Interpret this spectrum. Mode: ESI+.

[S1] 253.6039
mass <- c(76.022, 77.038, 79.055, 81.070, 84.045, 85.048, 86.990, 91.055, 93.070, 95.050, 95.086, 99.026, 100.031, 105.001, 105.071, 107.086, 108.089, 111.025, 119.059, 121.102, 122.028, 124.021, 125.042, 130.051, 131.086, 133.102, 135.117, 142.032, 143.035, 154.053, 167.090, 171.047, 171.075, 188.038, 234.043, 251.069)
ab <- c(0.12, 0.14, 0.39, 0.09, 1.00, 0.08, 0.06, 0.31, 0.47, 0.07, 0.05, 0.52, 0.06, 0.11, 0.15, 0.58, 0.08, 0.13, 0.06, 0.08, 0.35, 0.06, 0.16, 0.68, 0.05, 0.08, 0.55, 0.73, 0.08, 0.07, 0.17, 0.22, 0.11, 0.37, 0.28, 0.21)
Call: Formula: undetermined. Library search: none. Observed at 247 s.

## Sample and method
Sample origin: Kyphosus
MS platform: maXis
Preparation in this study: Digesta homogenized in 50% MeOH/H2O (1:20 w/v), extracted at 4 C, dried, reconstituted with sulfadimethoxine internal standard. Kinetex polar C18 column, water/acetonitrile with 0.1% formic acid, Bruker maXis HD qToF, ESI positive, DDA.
Method: polar C18, ESI positive, DDA, maXis HD
Gut section: midgut 1
Extract: 50% MeOH/H2O
Material: gut digesta
Study: Fishgut Samples from Kona June 2019
Tags: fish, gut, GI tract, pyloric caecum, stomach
